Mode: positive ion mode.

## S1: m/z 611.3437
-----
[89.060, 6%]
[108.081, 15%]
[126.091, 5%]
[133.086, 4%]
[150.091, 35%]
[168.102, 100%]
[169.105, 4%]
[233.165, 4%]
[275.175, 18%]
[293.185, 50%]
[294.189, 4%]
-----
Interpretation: Best ion formula, uncertain: C33H47N4O7+. Likely class: Tetrapyrroles and derivatives. Estimated probability 0.85. Retention 269 s.
Peak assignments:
108.081: C7H10N+
126.091: C7H12NO+
150.091: C9H12NO+
168.102: C9H14NO2+
275.175: C16H23N2O2+
293.185: C16H25N2O3+

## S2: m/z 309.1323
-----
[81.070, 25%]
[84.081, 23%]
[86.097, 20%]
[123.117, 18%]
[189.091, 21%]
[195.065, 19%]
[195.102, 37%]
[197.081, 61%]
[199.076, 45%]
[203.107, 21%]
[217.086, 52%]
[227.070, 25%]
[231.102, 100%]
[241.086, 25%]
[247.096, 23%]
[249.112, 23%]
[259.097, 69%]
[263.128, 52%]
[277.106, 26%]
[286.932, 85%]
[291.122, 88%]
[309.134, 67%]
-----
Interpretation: Losses from the precursor: H2O to 291.122, CH4O to 277.106, CH2O2 to 263.128, C2H4O2 to 249.112. By mass alone: 123.117 C9H15+, 86.097 C5H12N+, 84.081 C5H10N+, 81.070 C6H9+. Retention 266 s.

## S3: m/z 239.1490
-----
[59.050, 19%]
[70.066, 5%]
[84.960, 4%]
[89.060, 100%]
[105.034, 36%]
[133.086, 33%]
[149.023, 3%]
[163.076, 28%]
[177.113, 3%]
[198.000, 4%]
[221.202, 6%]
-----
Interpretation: Likely pentaethylene glycol, OCCOCCOCCOCCOCCO or a close isomer (C10H22O6, [M+H]+). Estimated probability 0.71. Retention 265 s.
Peak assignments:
59.050: C3H7O+
89.060: C4H9O2+
105.034: C7H5O+
Structure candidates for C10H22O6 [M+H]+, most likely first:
pentaethylene glycol, OCCOCCOCCOCCOCCO: 0.33
none of these: 0.67

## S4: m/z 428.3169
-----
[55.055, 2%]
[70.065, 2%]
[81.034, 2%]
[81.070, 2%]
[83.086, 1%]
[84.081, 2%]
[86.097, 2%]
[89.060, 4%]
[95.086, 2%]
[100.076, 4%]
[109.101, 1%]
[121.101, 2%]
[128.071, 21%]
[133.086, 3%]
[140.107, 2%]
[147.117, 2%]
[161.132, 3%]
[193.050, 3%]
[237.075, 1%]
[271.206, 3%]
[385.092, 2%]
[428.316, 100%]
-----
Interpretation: Ion C27H42NO3+, likely [M+H]+ of C27H41NO3; structure open. Estimated probability 0.72. Retention 267 s.
Peak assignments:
55.055: C4H7+
70.065: C4H8N+
81.034: C5H5O+
81.070: C6H9+
83.086: C6H11+
84.081: C5H10N+
86.097: C5H12N+
95.086: C7H11+
100.076: C5H10NO+
109.101: C8H13+
121.101: C9H13+
128.071: C6H10NO2+
140.107: C8H14NO+
147.117: C11H15+
161.132: C12H17+
271.206: C19H27O+
428.316: C27H42NO3+ (precursor)

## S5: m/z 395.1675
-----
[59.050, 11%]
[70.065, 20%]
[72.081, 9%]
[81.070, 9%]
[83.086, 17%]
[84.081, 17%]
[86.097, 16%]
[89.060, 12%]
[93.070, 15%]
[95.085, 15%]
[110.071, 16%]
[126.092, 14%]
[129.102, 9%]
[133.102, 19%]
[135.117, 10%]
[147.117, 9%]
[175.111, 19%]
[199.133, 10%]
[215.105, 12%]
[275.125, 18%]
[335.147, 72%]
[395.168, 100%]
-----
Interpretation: Losses from the precursor: C2H4O2 to 335.147, C6H12O6 to 215.105. By mass alone: 147.117 C11H15+, 135.117 C10H15+, 129.102 C6H13N2O+, 126.092 C7H12NO+, 110.071 C5H8N3+, 95.085 C7H11+, 93.070 C7H9+, 89.060 C4H9O2+, 86.097 C5H12N+, 84.081 C5H10N+, 83.086 C6H11+, 81.070 C6H9+, 72.081 C4H10N+, 70.065 C4H8N+, 59.050 C3H7O+. Tentative formulas, best first: C16H23N6O6+, score 0.26. Retention 270 s.

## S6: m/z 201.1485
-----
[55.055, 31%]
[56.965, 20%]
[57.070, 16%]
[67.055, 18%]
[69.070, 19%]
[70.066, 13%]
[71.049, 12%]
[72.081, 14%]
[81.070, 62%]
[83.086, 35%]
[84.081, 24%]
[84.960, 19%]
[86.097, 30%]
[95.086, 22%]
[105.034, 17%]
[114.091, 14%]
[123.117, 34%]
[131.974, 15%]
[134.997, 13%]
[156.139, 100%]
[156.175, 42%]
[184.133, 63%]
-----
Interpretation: By mass alone: 156.139 C9H18NO+, 123.117 C9H15+, 95.086 C7H11+, 83.086 C6H11+, 81.070 C6H9+, 71.049 C4H7O+, 69.070 C5H9+, 67.055 C5H7+, 57.070 C4H9+, 55.055 C4H7+. Retention 261 s.

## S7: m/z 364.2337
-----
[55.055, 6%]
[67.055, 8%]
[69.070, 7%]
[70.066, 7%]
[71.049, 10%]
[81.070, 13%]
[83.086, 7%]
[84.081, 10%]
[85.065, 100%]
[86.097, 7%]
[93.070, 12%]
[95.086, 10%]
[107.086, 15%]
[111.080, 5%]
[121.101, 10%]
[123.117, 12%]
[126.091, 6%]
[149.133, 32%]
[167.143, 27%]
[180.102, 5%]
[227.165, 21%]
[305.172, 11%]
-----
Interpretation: Best ion formula, uncertain: C17H34NO7+. Estimated probability 0.63. Retention 267 s.
Peak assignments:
55.055: C4H7+
67.055: C5H7+
69.070: C5H9+
71.049: C4H7O+
81.070: C6H9+
83.086: C6H11+
85.065: C5H9O+
93.070: C7H9+
95.086: C7H11+
107.086: C8H11+
111.080: C7H11O+
121.101: C9H13+
123.117: C9H15+
149.133: C11H17+
167.143: C11H19O+
180.102: C10H14NO2+
227.165: C13H23O3+

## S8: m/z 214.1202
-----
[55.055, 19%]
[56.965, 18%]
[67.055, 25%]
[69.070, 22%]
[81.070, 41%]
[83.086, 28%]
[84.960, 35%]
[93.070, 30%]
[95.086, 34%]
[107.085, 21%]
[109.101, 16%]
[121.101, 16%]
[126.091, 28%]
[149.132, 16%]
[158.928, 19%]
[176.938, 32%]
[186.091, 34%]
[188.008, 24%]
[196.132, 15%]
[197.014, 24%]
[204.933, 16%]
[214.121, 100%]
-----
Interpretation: Tentatively DEET, CCN(CC)C(=O)c1cccc(C)c1 (C12H17NO, [M+Na]+). This ion alone may not settle the call. Estimated probability 0.53. Retention 263 s.
Peak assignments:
55.055: C4H7+
67.055: C5H7+
69.070: C5H9+
81.070: C6H9+
83.086: C6H11+
93.070: C7H9+
95.086: C7H11+
107.085: C8H11+
109.101: C8H13+
121.101: C9H13+ loss of C3H4NNaO
126.091: C7H12NO+ loss of C5H5Na
149.132: C11H17+ loss of CNNaO
214.121: C12H17NNaO+ (precursor)

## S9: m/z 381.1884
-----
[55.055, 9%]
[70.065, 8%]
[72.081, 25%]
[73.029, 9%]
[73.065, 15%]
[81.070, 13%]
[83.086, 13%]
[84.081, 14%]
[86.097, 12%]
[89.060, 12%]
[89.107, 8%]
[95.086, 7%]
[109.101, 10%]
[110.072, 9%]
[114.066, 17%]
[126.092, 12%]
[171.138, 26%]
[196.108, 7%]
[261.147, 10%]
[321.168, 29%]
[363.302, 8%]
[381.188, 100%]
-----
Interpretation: Losses from the precursor: C2H4O2 to 321.168. By mass alone: 171.138 C10H19O2+, 126.092 C7H12NO+, 114.066 C4H8N3O+, 109.101 C8H13+, 95.086 C7H11+, 89.107 C4H13N2+, 89.060 C4H9O2+, 86.097 C5H12N+, 84.081 C5H10N+, 83.086 C6H11+, 81.070 C6H9+, 73.065 C4H9O+, 73.029 C3H5O2+, 72.081 C4H10N+, 70.065 C4H8N+, 55.055 C4H7+. Retention 265 s.

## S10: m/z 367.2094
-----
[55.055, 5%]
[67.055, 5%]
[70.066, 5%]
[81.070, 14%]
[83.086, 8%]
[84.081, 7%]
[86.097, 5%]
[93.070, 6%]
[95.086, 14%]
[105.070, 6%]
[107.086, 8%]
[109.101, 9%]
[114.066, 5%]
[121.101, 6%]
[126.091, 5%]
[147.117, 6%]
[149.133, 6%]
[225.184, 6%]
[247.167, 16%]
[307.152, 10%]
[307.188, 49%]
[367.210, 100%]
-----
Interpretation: Losses from the precursor: C2H4O2 to 307.188. By mass alone: 149.133 C11H17+, 147.117 C11H15+, 126.091 C7H12NO+, 121.101 C9H13+, 114.066 C4H8N3O+, 109.101 C8H13+, 107.086 C8H11+, 105.070 C8H9+, 95.086 C7H11+, 93.070 C7H9+, 86.097 C5H12N+, 84.081 C5H10N+, 83.086 C6H11+, 81.070 C6H9+, 70.066 C4H8N+, 67.055 C5H7+, 55.055 C4H7+. Retention 269 s.

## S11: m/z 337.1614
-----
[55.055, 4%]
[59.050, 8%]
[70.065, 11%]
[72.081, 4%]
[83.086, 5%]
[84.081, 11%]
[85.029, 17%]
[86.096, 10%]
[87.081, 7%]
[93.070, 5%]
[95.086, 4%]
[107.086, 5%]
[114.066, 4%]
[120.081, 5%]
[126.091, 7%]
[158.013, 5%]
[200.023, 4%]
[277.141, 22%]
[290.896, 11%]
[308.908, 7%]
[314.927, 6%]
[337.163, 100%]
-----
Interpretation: Losses from the precursor: C2H4O2 to 277.141. Tentative formulas, best first: C14H21N6O4+, score 0.73; C13H25N2O8+, score 0.09. The first would be C14H20N6O4 as [M+H]+. Assuming C14H21N6O4+: fragments: 277.141 C12H17N6O2+, 126.091 C7H12NO+, 120.081 C8H10N+, 114.066 C4H8N3O+, 107.086 C8H11+, 95.086 C7H11+, 93.070 C7H9+, 87.081 C5H11O+, 86.096 C5H12N+, 85.029 C4H5O2+, 84.081 C5H10N+, 83.086 C6H11+, 72.081 C4H10N+, 70.065 C4H8N+, 59.050 C3H7O+, 55.055 C4H7+. Retention 265 s.

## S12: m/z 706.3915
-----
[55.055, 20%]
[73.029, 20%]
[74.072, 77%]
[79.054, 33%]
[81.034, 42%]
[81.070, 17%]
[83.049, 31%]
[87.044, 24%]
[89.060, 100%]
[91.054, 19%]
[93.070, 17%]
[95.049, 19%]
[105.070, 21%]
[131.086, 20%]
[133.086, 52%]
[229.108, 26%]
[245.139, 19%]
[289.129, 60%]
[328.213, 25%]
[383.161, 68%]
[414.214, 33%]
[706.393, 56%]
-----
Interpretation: By mass alone: 131.086 C10H11+, 105.070 C8H9+, 95.049 C6H7O+, 93.070 C7H9+, 91.054 C7H7+, 89.060 C4H9O2+, 87.044 C4H7O2+, 83.049 C5H7O+, 81.070 C6H9+, 81.034 C5H5O+, 79.054 C6H7+, 74.072 C2H8N3+, 73.029 C3H5O2+, 55.055 C4H7+. Retention 268 s.

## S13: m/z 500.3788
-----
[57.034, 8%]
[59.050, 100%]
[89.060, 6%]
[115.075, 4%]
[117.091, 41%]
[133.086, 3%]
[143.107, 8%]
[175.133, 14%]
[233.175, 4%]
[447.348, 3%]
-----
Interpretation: Likely PPG (8), CC(O)COC(C)COC(C)COC(C)COC(C)COC(C)COC(C)COC(C)CO (C24H50O9, [M+NH4]+). Estimated probability 0.72. Retention 270 s.
Peak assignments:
57.034: C3H5O+
59.050: C3H7O+
89.060: C4H9O2+ (piece *COC(C)CO)
117.091: C6H13O2+
143.107: C8H15O2+
175.133: C9H19O3+
233.175: C12H25O4+
Structure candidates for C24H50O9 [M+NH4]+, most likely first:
PPG (8), CC(O)COC(C)COC(C)COC(C)COC(C)COC(C)COC(C)COC(C)CO: 0.72
CC(O)COC(C)COC(C)COC(C)COCC(C)OCC(C)OCC(C)OCC(C)O: 0.06
none of these: 0.22

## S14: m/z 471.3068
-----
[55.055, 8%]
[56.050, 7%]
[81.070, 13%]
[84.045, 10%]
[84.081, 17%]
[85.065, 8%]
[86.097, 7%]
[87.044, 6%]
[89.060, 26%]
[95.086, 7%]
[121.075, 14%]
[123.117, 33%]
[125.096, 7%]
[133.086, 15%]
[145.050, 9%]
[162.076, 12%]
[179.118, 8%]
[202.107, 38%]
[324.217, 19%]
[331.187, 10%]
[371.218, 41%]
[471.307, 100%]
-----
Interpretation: Best ion formula, uncertain: C24H43N2O7+. This scan alone may not settle the call. Estimated probability 0.76. Retention 266 s.
Peak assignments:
55.055: C4H7+
56.050: C3H6N+
81.070: C6H9+
84.045: C4H6NO+
84.081: C5H10N+
85.065: C5H9O+
86.097: C5H12N+
87.044: C4H7O2+
95.086: C7H11+
121.075: C7H9N2+
123.117: C9H15+
125.096: C8H13O+
145.050: C6H9O4+
162.076: C6H12NO4+
179.118: C10H15N2O+
202.107: C9H16NO4+
324.217: C18H30NO4+
331.187: C15H27N2O6+
371.218: C18H31N2O6+
471.307: C24H43N2O7+ (precursor)

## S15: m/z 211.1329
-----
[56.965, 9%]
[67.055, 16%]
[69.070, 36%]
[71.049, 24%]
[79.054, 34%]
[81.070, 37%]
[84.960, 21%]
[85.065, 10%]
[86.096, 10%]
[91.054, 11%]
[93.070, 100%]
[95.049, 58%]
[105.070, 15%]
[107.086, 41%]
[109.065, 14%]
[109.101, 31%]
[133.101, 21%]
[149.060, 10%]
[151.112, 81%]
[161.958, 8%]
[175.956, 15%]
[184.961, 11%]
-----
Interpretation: Losses from the precursor: C2H4O2 to 151.112. By mass alone: 151.112 C10H15O+, 109.101 C8H13+, 109.065 C7H9O+, 107.086 C8H11+, 105.070 C8H9+, 95.049 C6H7O+, 93.070 C7H9+, 91.054 C7H7+, 86.096 C5H12N+, 85.065 C5H9O+, 81.070 C6H9+, 79.054 C6H7+, 71.049 C4H7O+, 69.070 C5H9+, 67.055 C5H7+. Retention 260 s.

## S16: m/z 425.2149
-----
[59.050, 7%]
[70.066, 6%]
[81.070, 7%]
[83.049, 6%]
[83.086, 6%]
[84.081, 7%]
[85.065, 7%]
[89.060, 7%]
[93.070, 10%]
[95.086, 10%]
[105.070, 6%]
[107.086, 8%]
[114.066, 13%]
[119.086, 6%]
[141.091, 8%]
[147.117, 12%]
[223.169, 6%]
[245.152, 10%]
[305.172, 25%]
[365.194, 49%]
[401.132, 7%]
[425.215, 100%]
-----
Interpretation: Losses from the precursor: C2H4O2 to 365.194, C6H12O6 to 245.152. By mass alone: 147.117 C11H15+, 141.091 C8H13O2+, 119.086 C9H11+, 107.086 C8H11+, 105.070 C8H9+, 95.086 C7H11+, 93.070 C7H9+, 89.060 C4H9O2+, 85.065 C5H9O+, 84.081 C5H10N+, 83.086 C6H11+, 83.049 C5H7O+, 81.070 C6H9+, 70.066 C4H8N+, 59.050 C3H7O+. Retention 266 s.

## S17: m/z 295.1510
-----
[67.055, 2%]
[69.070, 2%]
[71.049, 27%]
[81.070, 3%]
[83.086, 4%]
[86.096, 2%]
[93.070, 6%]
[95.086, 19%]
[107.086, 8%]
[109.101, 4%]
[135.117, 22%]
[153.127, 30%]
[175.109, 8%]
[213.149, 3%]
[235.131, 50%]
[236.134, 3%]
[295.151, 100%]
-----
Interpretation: Ion C14H24NaO5+, likely [M+Na]+ of C14H24O5; structure open. This scan alone may not settle the call. Estimated probability 0.85. Retention 270 s.
Peak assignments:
71.049: C4H7O+
81.070: C6H9+
83.086: C6H11+
93.070: C7H9+
95.086: C7H11+
107.086: C8H11+
109.101: C8H13+
135.117: C10H15+
153.127: C10H17O+
175.109: C10H16NaO+
213.149: C12H21O3+ loss of C2H3NaO2
235.131: C12H20NaO3+ loss of C2H4O2
295.151: C14H24NaO5+ (precursor)

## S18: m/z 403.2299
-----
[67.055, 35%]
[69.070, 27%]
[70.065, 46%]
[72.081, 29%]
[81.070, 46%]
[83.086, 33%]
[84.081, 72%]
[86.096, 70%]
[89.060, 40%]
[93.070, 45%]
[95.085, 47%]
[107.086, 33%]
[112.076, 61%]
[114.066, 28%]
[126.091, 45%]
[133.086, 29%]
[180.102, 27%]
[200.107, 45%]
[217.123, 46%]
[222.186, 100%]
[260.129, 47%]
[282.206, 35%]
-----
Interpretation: By mass alone: 126.091 C7H12NO+, 114.066 C4H8N3O+, 112.076 C6H10NO+, 107.086 C8H11+, 95.085 C7H11+, 93.070 C7H9+, 89.060 C4H9O2+, 86.096 C5H12N+, 84.081 C5H10N+, 83.086 C6H11+, 81.070 C6H9+, 72.081 C4H10N+, 70.065 C4H8N+, 69.070 C5H9+, 67.055 C5H7+. Tentative formulas, best first: C16H31N6O6+, score 0.18. Retention 262 s.

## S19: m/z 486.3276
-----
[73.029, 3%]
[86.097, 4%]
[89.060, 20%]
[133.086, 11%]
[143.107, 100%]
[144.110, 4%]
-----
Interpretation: Tentatively CCCCCC(=O)OCCOCCOCCOCCOCCOCCOCCOCCO (C22H44O10, [M+NH4]+). Estimated probability 0.53. Retention 268 s.
Peak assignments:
89.060: C4H9O2+
143.107: C8H15O2+
Structure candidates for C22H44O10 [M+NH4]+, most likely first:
CCCCCC(=O)OCCOCCOCCOCCOCCOCCOCCOCCO: 0.53
none of these: 0.47

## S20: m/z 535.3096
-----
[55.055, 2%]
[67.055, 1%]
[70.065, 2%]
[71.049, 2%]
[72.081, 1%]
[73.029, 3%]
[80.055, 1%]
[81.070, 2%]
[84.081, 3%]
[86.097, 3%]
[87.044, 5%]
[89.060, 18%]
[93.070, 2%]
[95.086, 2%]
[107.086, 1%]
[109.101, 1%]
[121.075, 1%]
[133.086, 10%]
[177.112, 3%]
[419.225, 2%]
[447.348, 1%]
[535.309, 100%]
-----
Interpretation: By mass alone: 121.075 C7H9N2+, 109.101 C8H13+, 107.086 C8H11+, 95.086 C7H11+, 93.070 C7H9+, 89.060 C4H9O2+, 87.044 C4H7O2+, 86.097 C5H12N+, 84.081 C5H10N+, 81.070 C6H9+, 73.029 C3H5O2+, 72.081 C4H10N+, 71.049 C4H7O+, 70.065 C4H8N+, 67.055 C5H7+, 55.055 C4H7+. Retention 270 s.

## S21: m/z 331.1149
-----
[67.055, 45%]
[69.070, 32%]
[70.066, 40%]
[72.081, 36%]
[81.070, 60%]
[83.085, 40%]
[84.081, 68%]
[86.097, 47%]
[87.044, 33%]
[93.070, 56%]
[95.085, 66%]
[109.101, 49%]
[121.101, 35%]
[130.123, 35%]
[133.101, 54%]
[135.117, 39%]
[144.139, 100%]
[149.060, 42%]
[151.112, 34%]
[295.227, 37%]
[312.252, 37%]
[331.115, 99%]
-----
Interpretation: By mass alone: 135.117 C10H15+, 130.123 C7H16NO+, 121.101 C9H13+, 109.101 C8H13+, 95.085 C7H11+, 93.070 C7H9+, 87.044 C4H7O2+, 86.097 C5H12N+, 84.081 C5H10N+, 83.085 C6H11+, 81.070 C6H9+, 72.081 C4H10N+, 70.066 C4H8N+, 69.070 C5H9+, 67.055 C5H7+. Retention 267 s.

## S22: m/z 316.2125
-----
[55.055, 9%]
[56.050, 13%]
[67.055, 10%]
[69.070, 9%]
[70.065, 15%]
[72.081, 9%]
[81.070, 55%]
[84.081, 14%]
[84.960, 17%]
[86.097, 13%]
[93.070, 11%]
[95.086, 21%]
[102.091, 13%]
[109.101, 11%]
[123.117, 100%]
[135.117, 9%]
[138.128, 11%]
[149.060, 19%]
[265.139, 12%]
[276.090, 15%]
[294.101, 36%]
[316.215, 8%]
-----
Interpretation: Best ion formula, uncertain: C16H30NO5+. This scan alone may not settle the call. Estimated probability 0.78. Retention 262 s.
Peak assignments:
55.055: C4H7+
56.050: C3H6N+
67.055: C5H7+
69.070: C5H9+
70.065: C4H8N+
72.081: C4H10N+
81.070: C6H9+
84.081: C5H10N+
86.097: C5H12N+
93.070: C7H9+
95.086: C7H11+
102.091: C5H12NO+
109.101: C8H13+
123.117: C9H15+
135.117: C10H15+
138.128: C9H16N+
149.060: C9H9O2+
316.215: C16H30NO5+ (precursor)

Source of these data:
Species: Homo sapiens
Instrument: Q Exactive
Study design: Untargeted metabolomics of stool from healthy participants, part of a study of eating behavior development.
Extract: ethanol-water (9:1)
Material: stool
Clinical group: healthy
Method: C18 RP-UHPLC, Q Exactive, positive mode
Project: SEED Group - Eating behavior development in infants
Keywords: Metabolomics
